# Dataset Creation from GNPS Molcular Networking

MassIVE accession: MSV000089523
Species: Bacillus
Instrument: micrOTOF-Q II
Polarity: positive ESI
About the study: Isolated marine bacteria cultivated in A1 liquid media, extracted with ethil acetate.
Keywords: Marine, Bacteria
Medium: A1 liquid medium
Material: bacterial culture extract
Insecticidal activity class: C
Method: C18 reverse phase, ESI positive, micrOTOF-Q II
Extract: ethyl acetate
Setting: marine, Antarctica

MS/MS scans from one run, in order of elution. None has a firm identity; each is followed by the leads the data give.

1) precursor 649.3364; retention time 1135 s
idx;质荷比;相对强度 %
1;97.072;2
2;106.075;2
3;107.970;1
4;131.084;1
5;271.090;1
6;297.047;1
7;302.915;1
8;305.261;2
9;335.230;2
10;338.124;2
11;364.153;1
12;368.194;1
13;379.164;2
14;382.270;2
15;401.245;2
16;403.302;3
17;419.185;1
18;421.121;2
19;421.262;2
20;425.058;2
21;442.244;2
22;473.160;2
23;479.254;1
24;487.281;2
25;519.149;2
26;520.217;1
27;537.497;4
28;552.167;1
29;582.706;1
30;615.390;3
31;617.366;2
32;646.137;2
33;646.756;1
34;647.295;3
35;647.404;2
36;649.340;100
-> The ion is C29H54NaO14+. This ion alone may not settle the call.

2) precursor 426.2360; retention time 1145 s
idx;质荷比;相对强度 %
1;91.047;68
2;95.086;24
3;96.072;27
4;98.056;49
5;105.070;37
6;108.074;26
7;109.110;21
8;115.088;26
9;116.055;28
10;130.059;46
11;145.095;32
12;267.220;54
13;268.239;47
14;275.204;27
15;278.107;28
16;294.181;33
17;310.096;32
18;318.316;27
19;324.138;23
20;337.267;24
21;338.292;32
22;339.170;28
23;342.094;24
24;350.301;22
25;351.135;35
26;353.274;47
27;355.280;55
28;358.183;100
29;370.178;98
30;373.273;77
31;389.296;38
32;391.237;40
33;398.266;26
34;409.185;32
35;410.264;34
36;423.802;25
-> Small ions: 145.095 C6H13N2O2+, 115.088 C5H11N2O+, 95.086 C7H11+.

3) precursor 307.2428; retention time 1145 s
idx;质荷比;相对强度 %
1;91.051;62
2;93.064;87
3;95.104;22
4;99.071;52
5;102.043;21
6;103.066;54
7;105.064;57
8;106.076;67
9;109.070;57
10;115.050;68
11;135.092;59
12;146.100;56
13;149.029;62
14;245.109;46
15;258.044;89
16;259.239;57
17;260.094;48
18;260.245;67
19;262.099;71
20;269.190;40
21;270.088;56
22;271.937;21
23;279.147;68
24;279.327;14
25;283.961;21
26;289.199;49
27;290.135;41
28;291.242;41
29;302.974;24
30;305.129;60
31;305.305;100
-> Precursor loses CH4S to 259.239. Small ions: 105.064 C3H9N2O2+.

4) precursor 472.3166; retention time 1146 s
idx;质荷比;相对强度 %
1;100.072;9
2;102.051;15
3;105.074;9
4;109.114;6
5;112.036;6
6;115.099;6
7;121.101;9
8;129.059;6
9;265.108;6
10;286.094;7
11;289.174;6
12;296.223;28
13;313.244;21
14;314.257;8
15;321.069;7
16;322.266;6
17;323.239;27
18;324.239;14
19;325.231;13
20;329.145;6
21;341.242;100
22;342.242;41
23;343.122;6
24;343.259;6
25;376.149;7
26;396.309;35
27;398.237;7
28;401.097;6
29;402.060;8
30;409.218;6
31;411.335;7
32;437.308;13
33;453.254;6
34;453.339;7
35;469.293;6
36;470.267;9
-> Small ions: 121.101 C9H13+.

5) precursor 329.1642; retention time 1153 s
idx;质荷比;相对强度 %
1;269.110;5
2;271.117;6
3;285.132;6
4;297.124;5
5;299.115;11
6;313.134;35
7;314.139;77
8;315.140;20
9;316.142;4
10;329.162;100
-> Best ion formula, uncertain: C22H21N2O+. Estimated probability 0.60.
Assigned peaks: 299.115: C20H15N2O+ loss of C2H6; 313.134: C21H17N2O+ loss of CH4; 329.162: precursor

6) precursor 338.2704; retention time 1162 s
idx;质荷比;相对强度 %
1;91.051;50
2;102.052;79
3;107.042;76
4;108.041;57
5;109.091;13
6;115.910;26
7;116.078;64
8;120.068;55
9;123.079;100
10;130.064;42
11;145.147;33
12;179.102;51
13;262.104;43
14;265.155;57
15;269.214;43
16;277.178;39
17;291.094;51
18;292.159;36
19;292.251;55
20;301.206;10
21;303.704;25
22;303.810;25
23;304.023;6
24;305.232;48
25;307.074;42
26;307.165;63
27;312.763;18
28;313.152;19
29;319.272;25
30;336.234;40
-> Best ion formula, uncertain: C20H36NO3+. Much of the strong signal is not assigned to this ion.

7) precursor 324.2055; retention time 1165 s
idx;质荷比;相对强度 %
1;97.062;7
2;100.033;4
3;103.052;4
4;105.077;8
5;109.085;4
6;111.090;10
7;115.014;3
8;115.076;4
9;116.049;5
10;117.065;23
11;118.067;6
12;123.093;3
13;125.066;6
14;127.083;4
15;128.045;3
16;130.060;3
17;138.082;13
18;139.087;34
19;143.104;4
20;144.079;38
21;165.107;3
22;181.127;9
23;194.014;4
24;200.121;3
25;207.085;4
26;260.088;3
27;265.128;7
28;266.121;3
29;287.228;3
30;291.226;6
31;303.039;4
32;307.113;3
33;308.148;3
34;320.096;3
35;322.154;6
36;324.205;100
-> Precursor loses C3H9N to 265.128. Small ions: 115.076 C6H11O2+.

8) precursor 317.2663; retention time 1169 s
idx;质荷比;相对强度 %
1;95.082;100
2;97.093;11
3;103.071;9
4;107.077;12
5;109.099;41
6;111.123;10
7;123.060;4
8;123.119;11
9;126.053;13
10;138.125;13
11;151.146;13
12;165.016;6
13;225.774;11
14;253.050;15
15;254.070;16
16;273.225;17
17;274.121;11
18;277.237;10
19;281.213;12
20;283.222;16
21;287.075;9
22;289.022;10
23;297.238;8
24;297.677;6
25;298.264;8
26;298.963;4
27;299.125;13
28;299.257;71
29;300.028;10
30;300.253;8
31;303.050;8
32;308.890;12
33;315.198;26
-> Best ion formula, uncertain: C18H37O4+. Much of the strong signal is not assigned to this ion.

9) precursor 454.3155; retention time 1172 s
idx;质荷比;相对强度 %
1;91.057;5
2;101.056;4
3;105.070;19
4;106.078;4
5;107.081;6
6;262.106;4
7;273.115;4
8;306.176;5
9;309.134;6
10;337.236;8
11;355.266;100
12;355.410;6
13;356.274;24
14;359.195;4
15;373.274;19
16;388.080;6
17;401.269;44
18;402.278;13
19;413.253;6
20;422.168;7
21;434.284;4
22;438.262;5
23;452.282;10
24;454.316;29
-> Best ion formula, uncertain: C25H44NO6+. Estimated probability 0.60.
Assigned peaks: 105.070: C8H9+; 337.236: C20H33O4+; 356.274: C20H38NO4+ loss of C5H6O2; 373.274: C24H37O3+ loss of CH7NO3; 401.269: C25H37O4+ loss of 2 H2O + NH3; 454.316: precursor

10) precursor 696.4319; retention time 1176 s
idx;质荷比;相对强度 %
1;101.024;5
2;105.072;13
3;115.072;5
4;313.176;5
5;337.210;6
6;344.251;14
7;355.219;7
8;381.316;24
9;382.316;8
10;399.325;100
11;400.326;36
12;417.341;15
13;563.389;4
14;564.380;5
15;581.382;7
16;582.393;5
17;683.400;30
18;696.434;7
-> Best ion formula, uncertain: C37H62NO11+. Estimated probability 0.58.
Assigned peaks: 101.024: C4H5O3+; 313.176: C20H25O3+; 381.316: C27H41O+; 399.325: C27H43O2+; 563.389: C33H55O7+; 582.393: C32H56NO8+; 696.434: precursor

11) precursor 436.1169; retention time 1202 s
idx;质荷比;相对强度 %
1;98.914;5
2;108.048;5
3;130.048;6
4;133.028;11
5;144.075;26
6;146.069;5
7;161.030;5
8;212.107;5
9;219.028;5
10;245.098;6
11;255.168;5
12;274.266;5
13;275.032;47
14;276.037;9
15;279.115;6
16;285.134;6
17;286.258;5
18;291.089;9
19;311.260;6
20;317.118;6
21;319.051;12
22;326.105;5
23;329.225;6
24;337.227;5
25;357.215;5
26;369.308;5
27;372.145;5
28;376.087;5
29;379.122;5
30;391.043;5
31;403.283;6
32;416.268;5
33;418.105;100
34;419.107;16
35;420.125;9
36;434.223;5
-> Precursor loses H2O to 418.105. Tentative formulas, best first: C19H22N3O7S+, score 0.51; C15H22N3O12+, score 0.09. The first would be C19H21N3O7S as [M+H]+. If C19H22N3O7S+: peaks explained: 418.105 C19H20N3O6S+, 376.087 C18H18NO6S+, 326.105 C15H20NO5S+, 146.069 C8H8N3+, 144.075 C5H10N3O2+, 133.028 C8H5O2+, 130.048 C5H8NO3+, 108.048 C3H10NOS+.

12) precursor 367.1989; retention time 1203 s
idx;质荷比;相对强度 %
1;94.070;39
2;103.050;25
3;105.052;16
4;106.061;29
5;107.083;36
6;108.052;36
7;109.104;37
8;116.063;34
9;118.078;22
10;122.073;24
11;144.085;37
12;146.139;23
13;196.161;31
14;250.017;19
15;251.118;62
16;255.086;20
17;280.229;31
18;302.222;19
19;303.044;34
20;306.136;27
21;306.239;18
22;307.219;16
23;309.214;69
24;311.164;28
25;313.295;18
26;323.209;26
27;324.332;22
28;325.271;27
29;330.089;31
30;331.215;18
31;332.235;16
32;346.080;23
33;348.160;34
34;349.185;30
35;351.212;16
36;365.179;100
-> Precursor loses H2O to 349.185, CO2 to 323.209. Small ions: 146.139 C5H16N5+.

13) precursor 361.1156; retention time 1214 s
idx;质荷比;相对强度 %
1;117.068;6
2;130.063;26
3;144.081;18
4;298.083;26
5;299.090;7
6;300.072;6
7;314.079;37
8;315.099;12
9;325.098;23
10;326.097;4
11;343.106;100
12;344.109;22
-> Tentative formulas, best first: C19H16F3N2O2+, score 0.57; C14H22N2O7P+, score 0.39. The first would be C19H15F3N2O2 as [M+H]+. If C19H16F3N2O2+: fragments: 343.106 C19H14F3N2O+, 326.097 C19H14F2NO2+, 314.079 C18H11F3NO+, 298.083 C18H11F3N+, 130.063 C9H8N+, 117.068 C9H9+.

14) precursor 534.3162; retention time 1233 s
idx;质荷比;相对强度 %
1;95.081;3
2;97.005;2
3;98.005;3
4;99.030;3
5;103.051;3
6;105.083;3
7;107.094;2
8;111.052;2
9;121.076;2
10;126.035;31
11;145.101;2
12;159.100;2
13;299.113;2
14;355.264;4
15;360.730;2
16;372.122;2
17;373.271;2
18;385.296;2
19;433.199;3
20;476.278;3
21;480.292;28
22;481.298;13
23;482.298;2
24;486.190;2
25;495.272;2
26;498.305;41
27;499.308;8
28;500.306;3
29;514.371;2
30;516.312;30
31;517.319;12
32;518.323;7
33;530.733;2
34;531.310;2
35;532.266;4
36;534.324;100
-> Tentative formulas, best first: C26H49NO8P+, score 0.09.

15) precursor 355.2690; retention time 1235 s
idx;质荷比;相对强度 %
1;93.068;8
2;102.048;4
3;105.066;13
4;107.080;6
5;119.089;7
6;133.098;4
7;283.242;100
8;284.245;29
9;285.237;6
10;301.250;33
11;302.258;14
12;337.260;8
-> Tentative formulas, best first: C21H39O2S+, score 0.10.

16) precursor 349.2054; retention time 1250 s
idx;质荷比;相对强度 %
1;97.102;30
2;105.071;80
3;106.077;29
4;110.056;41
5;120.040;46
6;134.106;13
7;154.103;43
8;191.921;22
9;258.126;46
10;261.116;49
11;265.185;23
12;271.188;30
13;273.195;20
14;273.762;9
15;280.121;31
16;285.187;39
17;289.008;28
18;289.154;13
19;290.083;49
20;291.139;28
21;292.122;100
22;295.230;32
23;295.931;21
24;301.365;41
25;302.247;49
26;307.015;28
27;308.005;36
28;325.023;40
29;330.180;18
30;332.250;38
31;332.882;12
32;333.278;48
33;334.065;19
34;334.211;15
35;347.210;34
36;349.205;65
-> Precursor loses CH2O2 + H2O to 285.187. Small ions: 97.102 C7H13+.
